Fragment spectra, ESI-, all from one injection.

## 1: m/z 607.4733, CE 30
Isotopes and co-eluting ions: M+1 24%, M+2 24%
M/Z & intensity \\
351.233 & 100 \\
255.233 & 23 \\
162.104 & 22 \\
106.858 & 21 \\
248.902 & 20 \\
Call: Candidate ion formulas, none certain: C40H63O4- (score 0.43, explains 52%). Retention time: 4.7 min.

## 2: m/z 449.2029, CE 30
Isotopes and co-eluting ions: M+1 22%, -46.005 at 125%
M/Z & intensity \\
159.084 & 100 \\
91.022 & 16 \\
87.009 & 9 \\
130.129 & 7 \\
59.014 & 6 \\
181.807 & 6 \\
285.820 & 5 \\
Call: Unknown. Retention time: 4.6 min.

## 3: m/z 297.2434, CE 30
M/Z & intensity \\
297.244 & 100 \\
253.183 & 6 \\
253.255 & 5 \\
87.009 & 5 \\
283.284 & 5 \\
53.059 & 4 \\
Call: Tentative composition C18H33O3-. This scan alone may not settle the call. The spectrum may be mixed. Retention time: 4.6 min.

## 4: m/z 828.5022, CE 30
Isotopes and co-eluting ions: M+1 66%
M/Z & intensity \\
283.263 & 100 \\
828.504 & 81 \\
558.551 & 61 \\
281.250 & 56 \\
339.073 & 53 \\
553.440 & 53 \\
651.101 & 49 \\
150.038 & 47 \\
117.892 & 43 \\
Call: Tentatively the lipid PS 35:4 (C41H72NO10P, [M+CH3COO]-). Retention time: 4.6 min.

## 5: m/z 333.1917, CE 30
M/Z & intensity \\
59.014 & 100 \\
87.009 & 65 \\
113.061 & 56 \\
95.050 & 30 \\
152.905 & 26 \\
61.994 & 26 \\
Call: Ion formula C16H29O7-; adduct and structure open. This scan alone may not settle the call. Estimated probability 0.90. The spectrum may be mixed. Retention time: 4.6 min.
Peak assignments: 113.061 C6H9O2- | 95.050 C6H7O- | 87.009 C3H3O3- | 59.014 C2H3O2-

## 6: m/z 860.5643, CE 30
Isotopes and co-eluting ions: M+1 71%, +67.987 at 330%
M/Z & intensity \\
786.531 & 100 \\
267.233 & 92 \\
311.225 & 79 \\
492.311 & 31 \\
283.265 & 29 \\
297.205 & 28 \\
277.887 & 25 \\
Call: Tentative composition C45H83NO12P-. Retention time: 4.6 min.
Peak assignments: 786.531 C42H77NO10P- | 492.311 C24H47NO7P- | 311.225 C21H29NO-• | 283.265 C18H35O2- | 267.233 C17H31O2-

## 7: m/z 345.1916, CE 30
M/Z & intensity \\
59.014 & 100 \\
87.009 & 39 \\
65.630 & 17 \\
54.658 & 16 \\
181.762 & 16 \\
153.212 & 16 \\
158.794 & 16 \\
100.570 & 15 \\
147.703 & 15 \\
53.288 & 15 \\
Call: Ion formula C17H29O7-; adduct and structure open. Estimated probability 0.94. The spectrum may be mixed. Retention time: 4.6 min.
Peak assignments: 87.009 C3H3O3- | 59.014 C2H3O2-

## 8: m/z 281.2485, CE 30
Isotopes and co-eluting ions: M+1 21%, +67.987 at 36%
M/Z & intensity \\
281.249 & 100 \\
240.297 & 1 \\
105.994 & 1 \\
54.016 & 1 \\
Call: Tentative composition C18H33O2-. This ion alone may not settle the call. Retention time: 4.6 min.

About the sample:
Organism: Caenorhabditis elegans
Instrument: Thermo Orbitrap ID-X Tribrid
Sample: time: day 1 adult; medium: NGM plates with OP50, 51 mM NaCl; method: negative mode lipidomics, C18; material: whole worms (day 1 adults); genotype: osm-8(dr170) ptr-23(dr180) double mutant; chromatography: Reversed phase; Thermo Accucore Vanquish C18+ UHPLC (100 x 2.1mm, 1.5um)
Project: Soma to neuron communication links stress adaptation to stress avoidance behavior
